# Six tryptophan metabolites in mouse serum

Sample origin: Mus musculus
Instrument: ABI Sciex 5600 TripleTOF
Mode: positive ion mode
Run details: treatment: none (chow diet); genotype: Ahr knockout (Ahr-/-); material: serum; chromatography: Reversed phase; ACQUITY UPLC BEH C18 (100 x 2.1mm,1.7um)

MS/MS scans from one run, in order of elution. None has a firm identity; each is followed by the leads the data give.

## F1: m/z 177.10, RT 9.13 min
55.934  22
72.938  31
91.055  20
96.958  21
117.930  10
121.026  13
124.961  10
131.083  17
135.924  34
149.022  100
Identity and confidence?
Reads as inorganic or metal-containing ion. This scan alone may not settle the call. Confidence 0.78.

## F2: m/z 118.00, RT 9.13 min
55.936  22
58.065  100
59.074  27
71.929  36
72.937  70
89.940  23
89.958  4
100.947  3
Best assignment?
Reads as inorganic or metal-containing ion. Confidence 0.80.

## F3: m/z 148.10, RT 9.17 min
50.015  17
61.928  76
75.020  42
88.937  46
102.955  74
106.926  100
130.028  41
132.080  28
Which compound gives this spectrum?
Reads as inorganic or metal-containing ion. This scan alone may not settle the call. Confidence 0.78.

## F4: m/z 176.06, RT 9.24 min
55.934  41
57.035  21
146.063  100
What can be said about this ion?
Reads as inorganic or metal-containing ion. This scan alone may not settle the call. Confidence 0.78.

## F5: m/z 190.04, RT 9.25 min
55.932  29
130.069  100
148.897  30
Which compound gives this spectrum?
Reads as inorganic or metal-containing ion. This scan alone may not settle the call. Confidence 0.78.

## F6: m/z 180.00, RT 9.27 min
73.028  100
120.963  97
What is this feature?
Reads as inorganic or metal-containing ion. This scan alone may not settle the call. Confidence 0.78.

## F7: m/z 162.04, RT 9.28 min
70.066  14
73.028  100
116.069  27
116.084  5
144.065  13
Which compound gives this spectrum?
Low-mass fragments fit 73.028 C3H5O2+. No formula scored well. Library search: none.

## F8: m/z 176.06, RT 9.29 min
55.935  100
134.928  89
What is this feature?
Reads as inorganic or metal-containing ion. This scan alone may not settle the call. Confidence 0.78.

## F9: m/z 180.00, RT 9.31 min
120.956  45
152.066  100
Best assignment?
Reads as inorganic or metal-containing ion. This scan alone may not settle the call. Confidence 0.78.

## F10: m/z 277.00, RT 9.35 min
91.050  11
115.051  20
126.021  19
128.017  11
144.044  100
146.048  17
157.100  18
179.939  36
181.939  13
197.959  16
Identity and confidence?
Reads as inorganic or metal-containing ion. This scan alone may not settle the call. Confidence 0.78.

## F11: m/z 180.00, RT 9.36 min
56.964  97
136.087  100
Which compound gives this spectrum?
Reads as inorganic or metal-containing ion. This scan alone may not settle the call. Confidence 0.78.

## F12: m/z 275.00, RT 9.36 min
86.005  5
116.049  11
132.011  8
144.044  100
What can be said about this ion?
No formula scored well. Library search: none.

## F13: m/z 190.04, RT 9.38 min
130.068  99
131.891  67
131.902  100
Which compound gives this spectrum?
Reads as inorganic or metal-containing ion. This scan alone may not settle the call. Confidence 0.78.

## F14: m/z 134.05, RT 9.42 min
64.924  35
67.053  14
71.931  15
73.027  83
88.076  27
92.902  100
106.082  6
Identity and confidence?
Reads as inorganic or metal-containing ion. This scan alone may not settle the call. Confidence 0.78.

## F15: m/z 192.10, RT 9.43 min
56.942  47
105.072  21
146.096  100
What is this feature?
Reads as inorganic or metal-containing ion. This scan alone may not settle the call. Confidence 0.78.

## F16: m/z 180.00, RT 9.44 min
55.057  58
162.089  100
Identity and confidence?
Reads as inorganic or metal-containing ion. This scan alone may not settle the call. Confidence 0.78.

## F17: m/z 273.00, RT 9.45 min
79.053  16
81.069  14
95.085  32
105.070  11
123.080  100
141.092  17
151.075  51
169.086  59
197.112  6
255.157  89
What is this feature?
Reads as inorganic or metal-containing ion. This scan alone may not settle the call. Confidence 0.78.

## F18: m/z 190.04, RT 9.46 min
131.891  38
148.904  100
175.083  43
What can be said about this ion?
Reads as inorganic or metal-containing ion. This scan alone may not settle the call. Confidence 0.78.

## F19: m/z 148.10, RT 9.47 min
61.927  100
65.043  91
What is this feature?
Reads as inorganic or metal-containing ion. This scan alone may not settle the call. Confidence 0.78.

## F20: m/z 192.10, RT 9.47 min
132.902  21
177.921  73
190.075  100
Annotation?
Reads as inorganic or metal-containing ion. This scan alone may not settle the call. Confidence 0.78.

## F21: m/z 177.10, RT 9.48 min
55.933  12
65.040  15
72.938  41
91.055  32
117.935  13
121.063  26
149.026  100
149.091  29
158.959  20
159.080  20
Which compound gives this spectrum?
Reads as inorganic or metal-containing ion. This scan alone may not settle the call. Confidence 0.78.

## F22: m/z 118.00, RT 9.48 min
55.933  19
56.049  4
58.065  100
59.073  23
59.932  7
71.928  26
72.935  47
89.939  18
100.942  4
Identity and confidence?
Reads as inorganic or metal-containing ion. Confidence 0.80.

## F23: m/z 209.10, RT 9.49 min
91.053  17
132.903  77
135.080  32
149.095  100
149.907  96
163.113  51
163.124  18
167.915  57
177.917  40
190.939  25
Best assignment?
Reads as inorganic or metal-containing ion. This scan alone may not settle the call. Confidence 0.78.

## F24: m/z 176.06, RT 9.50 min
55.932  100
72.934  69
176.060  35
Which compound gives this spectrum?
Reads as inorganic or metal-containing ion. This scan alone may not settle the call. Confidence 0.78.

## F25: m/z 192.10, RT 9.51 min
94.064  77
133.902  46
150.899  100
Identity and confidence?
Reads as inorganic or metal-containing ion. This scan alone may not settle the call. Confidence 0.78.

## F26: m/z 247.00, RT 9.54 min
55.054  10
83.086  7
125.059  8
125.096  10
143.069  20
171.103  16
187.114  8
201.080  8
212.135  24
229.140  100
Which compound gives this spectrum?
Low-mass fragments fit 55.054 C4H7+. No formula scored well. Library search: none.

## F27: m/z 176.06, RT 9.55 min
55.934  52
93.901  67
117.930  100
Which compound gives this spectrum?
Reads as inorganic or metal-containing ion. This scan alone may not settle the call. Confidence 0.78.

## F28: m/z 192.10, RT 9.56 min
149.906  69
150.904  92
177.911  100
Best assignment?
Reads as inorganic or metal-containing ion. This scan alone may not settle the call. Confidence 0.78.

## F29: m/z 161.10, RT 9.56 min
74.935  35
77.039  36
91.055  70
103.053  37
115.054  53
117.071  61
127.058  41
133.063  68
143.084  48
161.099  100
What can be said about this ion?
Reads as inorganic or metal-containing ion. This scan alone may not settle the call. Confidence 0.78.

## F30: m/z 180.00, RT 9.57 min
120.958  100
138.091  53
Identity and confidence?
Reads as inorganic or metal-containing ion. This scan alone may not settle the call. Confidence 0.78.

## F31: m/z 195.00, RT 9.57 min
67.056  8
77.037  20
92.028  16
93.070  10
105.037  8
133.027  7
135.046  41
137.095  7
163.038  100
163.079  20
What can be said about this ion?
No formula scored well. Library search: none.

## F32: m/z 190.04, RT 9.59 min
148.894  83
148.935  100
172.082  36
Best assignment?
Reads as inorganic or metal-containing ion. This scan alone may not settle the call. Confidence 0.78.

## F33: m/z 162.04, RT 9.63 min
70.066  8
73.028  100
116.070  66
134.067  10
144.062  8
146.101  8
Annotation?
Low-mass fragments fit 73.028 C3H5O2+. No formula scored well. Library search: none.

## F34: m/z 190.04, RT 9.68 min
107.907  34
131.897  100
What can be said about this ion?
Reads as inorganic or metal-containing ion. This scan alone may not settle the call. Confidence 0.78.
